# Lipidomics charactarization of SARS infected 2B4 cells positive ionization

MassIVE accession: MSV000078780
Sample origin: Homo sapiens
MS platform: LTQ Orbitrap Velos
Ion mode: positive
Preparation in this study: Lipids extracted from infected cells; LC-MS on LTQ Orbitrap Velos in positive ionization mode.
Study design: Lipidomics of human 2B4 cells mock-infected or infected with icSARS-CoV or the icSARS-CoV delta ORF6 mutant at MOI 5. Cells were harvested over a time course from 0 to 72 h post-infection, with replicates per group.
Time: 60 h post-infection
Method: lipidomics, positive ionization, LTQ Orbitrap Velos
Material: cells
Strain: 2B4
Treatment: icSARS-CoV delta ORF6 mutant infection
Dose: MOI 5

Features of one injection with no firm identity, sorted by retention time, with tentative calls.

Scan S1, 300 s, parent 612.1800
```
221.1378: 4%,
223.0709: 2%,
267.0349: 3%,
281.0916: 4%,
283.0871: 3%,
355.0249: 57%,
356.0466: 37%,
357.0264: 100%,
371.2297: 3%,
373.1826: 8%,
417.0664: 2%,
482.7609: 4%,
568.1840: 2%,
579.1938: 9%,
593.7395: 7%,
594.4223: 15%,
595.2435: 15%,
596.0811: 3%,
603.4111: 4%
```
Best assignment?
Likely siloxane background ion. This scan alone may not settle the call.

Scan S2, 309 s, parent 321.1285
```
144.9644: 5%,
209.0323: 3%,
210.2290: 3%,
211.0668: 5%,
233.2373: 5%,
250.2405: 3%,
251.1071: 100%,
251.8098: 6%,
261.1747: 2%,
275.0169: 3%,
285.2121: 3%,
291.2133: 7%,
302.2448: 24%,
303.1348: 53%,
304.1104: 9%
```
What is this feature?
Ion formula probably C15H22NaO6+. This scan alone may not settle the call. Some main peaks are unassigned, so the spectrum may be mixed.

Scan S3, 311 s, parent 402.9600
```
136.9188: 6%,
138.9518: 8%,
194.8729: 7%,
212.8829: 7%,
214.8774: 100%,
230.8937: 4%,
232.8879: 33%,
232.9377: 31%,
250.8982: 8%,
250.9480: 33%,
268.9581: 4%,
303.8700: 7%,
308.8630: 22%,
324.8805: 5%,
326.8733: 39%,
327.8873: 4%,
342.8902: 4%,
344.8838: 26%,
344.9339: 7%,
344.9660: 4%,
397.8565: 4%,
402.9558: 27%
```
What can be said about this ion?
Likely inorganic or metal-containing ion.

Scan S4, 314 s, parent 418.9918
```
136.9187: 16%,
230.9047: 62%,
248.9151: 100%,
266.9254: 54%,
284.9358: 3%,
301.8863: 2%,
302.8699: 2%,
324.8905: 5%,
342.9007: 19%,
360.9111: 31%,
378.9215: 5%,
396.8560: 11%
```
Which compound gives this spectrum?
Likely inorganic or metal-containing ion.

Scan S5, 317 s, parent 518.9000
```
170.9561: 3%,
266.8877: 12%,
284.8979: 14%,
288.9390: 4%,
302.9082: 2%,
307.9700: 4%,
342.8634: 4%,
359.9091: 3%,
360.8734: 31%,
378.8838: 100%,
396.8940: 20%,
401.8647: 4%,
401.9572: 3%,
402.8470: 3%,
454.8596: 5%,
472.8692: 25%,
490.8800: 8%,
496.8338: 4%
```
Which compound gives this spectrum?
Likely inorganic or metal-containing ion.

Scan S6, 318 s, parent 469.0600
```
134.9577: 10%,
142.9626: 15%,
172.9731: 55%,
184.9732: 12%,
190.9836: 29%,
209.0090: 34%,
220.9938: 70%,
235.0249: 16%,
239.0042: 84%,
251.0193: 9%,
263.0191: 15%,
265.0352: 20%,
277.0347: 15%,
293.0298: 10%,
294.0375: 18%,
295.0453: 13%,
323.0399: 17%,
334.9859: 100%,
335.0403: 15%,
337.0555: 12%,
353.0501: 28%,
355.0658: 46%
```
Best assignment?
Likely metal adduct ion.

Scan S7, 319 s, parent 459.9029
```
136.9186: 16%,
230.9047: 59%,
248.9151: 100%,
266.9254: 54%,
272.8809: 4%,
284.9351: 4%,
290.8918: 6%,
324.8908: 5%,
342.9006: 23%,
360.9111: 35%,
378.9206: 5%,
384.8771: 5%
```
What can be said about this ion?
Likely inorganic or metal-containing ion.

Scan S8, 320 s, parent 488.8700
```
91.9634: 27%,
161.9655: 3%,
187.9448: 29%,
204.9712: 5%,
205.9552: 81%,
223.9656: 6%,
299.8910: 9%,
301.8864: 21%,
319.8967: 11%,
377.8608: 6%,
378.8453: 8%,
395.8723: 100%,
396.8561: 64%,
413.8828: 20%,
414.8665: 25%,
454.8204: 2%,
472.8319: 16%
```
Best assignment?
Likely inorganic or metal-containing ion.

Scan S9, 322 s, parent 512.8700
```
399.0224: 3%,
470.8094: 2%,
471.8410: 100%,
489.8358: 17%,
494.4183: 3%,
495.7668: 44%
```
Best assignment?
Likely inorganic or metal-containing ion.

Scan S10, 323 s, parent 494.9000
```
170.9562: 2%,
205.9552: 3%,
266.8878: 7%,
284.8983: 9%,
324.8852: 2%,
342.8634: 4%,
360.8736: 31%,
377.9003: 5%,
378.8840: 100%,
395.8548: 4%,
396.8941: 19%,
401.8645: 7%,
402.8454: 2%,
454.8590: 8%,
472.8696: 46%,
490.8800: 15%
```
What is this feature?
Likely inorganic or metal-containing ion.

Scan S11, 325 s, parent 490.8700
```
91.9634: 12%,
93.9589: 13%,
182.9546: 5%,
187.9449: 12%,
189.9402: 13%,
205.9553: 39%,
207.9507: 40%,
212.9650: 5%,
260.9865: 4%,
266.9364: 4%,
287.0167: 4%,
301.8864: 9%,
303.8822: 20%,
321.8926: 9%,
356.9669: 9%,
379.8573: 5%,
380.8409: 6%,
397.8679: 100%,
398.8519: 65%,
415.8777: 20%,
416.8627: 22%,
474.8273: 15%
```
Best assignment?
Likely inorganic or metal-containing ion.

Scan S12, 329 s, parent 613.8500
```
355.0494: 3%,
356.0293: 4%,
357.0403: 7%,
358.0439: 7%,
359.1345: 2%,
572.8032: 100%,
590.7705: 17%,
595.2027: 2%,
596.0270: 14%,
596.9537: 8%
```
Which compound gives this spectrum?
Likely inorganic or metal-containing ion. This scan alone may not settle the call.

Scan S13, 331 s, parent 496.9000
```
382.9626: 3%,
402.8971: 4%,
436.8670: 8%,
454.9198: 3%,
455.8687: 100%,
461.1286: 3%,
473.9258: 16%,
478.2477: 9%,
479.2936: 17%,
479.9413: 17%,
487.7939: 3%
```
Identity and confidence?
Likely inorganic or metal-containing ion.

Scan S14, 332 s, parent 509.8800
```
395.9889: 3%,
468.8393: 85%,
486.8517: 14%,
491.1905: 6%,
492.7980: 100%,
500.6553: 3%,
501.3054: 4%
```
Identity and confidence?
Likely inorganic or metal-containing ion. This scan alone may not settle the call.

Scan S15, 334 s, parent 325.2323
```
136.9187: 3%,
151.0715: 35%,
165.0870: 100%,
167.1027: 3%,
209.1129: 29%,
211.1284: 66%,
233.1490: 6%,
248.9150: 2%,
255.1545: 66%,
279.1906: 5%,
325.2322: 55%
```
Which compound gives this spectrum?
Candidate ion formulas, none certain: C17H34NaO4+ (score 0.20, explains 84%).

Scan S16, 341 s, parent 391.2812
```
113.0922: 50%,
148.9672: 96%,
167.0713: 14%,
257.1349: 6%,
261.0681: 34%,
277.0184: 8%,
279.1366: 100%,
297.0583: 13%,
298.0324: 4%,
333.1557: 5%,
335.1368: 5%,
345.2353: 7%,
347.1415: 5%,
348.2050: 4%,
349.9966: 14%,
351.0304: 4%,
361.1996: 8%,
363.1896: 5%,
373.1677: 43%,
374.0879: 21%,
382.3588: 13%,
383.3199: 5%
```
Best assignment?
Ion formula probably C24H39O4+. This scan alone may not settle the call. Some main peaks are unassigned, so the spectrum may be mixed.

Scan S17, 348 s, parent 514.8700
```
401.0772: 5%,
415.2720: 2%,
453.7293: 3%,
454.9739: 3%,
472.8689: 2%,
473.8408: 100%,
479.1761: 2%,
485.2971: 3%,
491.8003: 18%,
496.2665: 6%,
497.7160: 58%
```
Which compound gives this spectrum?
Likely inorganic or metal-containing ion. This scan alone may not settle the call.

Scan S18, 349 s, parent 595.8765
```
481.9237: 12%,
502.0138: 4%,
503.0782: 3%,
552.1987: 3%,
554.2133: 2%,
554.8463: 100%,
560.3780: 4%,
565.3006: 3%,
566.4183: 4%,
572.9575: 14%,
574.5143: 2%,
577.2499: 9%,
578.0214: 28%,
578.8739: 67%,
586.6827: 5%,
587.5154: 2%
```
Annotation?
Likely inorganic or metal-containing ion. This scan alone may not settle the call.

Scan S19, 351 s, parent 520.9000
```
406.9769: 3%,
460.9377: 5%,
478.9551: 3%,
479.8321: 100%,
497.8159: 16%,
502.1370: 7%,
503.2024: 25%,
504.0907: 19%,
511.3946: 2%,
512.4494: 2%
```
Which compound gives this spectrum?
Likely inorganic or metal-containing ion. This scan alone may not settle the call.

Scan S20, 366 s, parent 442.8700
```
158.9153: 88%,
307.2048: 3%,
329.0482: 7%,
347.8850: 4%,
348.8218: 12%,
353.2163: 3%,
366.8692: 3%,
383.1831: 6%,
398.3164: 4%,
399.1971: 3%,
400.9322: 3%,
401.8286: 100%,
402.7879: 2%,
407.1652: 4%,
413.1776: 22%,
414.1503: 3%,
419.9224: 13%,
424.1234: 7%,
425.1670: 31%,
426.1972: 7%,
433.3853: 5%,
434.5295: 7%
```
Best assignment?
Likely inorganic or metal-containing ion. This scan alone may not settle the call.

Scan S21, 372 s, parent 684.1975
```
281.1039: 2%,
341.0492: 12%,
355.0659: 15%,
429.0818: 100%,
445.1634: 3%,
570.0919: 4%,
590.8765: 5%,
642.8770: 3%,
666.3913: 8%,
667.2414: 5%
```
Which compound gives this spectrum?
Likely siloxane background ion. This scan alone may not settle the call.

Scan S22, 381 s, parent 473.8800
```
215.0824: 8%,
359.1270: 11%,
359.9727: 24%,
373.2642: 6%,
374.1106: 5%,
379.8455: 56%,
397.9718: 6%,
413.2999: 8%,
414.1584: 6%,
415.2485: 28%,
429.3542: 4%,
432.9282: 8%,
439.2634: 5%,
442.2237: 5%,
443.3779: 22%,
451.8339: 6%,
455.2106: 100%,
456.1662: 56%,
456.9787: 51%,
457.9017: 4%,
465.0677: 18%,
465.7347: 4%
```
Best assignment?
Likely inorganic or metal-containing ion. This scan alone may not settle the call.
